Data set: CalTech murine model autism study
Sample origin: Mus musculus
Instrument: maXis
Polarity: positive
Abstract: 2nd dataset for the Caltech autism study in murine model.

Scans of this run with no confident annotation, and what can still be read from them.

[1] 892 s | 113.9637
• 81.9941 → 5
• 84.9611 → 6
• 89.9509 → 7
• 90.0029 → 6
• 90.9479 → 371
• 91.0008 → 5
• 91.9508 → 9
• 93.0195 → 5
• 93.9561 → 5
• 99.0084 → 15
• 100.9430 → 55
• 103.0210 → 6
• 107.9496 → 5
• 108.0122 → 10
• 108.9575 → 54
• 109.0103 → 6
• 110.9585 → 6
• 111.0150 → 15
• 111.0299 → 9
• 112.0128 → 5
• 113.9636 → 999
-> Reads as inorganic or metal-containing ion. Estimated probability 0.80.

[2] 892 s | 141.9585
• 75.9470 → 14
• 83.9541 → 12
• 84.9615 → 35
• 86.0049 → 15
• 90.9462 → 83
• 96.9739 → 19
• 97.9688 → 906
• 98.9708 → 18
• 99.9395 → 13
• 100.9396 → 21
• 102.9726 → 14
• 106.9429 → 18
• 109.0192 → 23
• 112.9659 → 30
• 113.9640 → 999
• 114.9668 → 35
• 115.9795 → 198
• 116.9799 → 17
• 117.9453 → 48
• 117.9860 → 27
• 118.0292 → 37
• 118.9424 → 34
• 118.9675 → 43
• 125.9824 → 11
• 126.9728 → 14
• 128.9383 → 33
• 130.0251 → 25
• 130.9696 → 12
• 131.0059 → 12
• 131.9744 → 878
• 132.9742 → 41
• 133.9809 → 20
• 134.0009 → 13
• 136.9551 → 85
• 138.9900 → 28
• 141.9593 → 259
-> Reads as inorganic or metal-containing ion. Estimated probability 0.80.

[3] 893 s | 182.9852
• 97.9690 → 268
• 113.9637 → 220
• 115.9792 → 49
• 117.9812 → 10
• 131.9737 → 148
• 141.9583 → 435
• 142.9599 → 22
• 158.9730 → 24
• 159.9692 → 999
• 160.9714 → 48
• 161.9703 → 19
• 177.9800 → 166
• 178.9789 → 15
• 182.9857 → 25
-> Reads as inorganic or metal-containing ion. Estimated probability 0.80.

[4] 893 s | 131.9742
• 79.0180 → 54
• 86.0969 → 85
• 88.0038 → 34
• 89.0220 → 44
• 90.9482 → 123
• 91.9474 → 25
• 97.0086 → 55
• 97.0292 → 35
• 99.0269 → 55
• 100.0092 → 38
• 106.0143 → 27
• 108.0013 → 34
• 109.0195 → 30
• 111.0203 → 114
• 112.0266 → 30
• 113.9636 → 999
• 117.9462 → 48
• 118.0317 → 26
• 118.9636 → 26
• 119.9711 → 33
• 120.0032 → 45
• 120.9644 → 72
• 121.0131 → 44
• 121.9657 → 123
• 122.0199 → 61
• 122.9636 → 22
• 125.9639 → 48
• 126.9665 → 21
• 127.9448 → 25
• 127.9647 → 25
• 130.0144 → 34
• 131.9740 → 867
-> Reads as inorganic or metal-containing ion. Estimated probability 0.80.

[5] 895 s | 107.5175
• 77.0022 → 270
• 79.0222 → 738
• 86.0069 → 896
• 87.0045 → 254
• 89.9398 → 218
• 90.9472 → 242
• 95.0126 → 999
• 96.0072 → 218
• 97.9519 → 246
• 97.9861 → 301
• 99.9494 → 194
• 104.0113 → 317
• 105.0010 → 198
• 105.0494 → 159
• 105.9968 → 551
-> Not annotated.

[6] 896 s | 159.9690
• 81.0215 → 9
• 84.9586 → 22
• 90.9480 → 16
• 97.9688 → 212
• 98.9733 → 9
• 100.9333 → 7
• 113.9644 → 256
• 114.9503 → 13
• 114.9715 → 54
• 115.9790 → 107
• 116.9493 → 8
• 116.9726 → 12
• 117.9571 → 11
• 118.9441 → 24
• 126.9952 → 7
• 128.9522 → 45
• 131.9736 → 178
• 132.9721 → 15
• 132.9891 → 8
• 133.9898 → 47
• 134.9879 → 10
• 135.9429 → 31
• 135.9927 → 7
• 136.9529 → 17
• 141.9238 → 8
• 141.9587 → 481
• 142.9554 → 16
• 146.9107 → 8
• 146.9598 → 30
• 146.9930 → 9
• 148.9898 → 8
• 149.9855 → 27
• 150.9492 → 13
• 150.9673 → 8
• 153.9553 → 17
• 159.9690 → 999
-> Reads as inorganic or metal-containing ion. Estimated probability 0.80.

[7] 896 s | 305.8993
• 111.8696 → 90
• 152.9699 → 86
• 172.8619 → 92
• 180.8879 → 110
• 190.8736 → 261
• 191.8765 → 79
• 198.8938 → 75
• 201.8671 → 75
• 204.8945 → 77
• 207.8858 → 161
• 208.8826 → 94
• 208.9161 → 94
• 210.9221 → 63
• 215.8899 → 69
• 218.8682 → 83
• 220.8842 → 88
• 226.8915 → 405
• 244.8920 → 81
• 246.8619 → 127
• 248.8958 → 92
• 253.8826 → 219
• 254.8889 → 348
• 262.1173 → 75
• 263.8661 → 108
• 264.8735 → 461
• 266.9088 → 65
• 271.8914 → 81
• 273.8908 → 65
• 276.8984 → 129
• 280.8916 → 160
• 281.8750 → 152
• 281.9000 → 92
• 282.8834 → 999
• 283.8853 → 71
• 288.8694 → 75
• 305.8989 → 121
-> Reads as inorganic or metal-containing ion. This scan alone may not settle the call. Estimated probability 0.78.

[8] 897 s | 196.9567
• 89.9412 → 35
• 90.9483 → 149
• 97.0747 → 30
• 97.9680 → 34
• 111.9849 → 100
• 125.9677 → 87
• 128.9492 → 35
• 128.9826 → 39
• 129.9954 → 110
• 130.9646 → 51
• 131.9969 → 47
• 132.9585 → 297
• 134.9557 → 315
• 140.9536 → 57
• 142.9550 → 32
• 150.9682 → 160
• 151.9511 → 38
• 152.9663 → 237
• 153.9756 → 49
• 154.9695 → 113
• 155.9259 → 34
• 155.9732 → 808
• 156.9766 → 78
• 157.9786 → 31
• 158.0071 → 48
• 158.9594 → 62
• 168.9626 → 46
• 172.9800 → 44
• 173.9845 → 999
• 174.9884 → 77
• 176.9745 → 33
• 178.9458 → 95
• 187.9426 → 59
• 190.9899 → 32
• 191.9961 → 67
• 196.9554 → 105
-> Reads as inorganic or metal-containing ion. Estimated probability 0.80.

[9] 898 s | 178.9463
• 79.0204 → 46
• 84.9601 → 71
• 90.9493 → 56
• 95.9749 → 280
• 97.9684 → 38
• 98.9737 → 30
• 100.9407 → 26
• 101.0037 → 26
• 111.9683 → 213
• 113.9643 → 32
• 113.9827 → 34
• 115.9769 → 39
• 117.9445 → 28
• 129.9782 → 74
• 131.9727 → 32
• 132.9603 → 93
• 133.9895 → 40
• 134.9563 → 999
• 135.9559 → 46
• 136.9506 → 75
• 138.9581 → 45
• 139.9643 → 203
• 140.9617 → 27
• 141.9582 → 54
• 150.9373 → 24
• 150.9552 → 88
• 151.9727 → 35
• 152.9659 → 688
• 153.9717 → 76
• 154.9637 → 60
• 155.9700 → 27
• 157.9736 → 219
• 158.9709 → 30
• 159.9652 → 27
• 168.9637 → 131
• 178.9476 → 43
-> Reads as inorganic or metal-containing ion. Estimated probability 0.80.

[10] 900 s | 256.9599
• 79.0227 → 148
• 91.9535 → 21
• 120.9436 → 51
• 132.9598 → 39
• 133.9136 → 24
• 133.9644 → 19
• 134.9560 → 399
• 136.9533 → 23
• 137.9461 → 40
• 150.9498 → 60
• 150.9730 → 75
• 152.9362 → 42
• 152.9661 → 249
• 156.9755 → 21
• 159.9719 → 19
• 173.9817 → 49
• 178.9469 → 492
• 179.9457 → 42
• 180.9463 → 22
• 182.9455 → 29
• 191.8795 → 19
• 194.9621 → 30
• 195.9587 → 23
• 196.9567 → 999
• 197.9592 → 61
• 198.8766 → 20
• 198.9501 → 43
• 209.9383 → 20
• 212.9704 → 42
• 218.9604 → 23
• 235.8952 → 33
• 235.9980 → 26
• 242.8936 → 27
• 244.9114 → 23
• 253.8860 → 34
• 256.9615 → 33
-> Reads as inorganic or metal-containing ion. Estimated probability 0.80.
